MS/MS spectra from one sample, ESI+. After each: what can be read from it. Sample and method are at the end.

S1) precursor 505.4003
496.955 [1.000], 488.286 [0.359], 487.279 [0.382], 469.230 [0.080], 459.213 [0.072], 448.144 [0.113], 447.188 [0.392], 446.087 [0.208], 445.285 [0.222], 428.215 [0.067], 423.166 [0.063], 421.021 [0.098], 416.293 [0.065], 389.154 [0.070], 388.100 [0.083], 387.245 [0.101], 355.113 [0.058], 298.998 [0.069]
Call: Tentative composition C30H53N2O4+. A better scan would help confirm this. Some main peaks are unassigned, so the spectrum may be mixed. RT 1791 s.

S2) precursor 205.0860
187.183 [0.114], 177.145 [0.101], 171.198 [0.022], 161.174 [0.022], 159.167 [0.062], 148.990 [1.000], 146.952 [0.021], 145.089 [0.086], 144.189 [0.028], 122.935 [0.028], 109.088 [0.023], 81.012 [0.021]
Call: Composition C12H13O3+; not identified further. A better scan would help confirm this. Some main peaks are unassigned, so the spectrum may be mixed. RT 1776 s.

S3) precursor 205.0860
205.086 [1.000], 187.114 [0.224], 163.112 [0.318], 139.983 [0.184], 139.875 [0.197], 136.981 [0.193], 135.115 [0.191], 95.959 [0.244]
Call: Tentative composition C12H13O3+. A better scan would help confirm this. RT 1787 s.

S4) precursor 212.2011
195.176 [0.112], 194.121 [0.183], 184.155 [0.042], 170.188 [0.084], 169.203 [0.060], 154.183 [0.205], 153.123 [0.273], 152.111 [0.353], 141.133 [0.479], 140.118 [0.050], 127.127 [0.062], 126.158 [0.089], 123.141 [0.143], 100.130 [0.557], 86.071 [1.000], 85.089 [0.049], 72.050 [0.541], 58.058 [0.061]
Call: Tentative composition C13H26NO+. Some main peaks are unassigned, so the spectrum may be mixed. RT 1765 s.

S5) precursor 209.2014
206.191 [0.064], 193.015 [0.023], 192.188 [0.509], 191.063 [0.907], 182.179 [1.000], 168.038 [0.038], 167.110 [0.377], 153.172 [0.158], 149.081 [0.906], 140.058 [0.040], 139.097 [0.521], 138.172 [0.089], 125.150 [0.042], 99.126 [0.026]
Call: Composition C13H25N2+; not identified further. A better scan would help confirm this. RT 1785 s.

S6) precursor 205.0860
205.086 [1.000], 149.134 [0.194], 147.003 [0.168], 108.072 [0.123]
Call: Tentative composition C12H13O3+. RT 1775 s.

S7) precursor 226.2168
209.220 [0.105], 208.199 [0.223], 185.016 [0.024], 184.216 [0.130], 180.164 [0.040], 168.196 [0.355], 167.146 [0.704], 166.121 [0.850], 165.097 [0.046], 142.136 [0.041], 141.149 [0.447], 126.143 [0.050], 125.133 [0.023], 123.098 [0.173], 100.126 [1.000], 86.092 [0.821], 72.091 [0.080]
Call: Tentative composition C14H28NO+. A better scan would help confirm this. Some main peaks are unassigned, so the spectrum may be mixed. RT 1764 s.

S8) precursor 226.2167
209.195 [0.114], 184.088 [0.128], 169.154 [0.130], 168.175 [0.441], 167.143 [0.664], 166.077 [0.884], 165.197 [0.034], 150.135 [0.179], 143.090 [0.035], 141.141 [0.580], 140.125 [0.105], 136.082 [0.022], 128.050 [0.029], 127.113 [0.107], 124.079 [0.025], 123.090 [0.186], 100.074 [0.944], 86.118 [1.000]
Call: Precursor loses C3H9N to 167.143. Small ions: 168.175 C11H22N+, 167.143 C11H19O+. RT 1775 s.

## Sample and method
Acquired on: LTQ Velos ETD
Run type: pooled QC
Method: LC-MS/MS lipidomics, positive mode
Title: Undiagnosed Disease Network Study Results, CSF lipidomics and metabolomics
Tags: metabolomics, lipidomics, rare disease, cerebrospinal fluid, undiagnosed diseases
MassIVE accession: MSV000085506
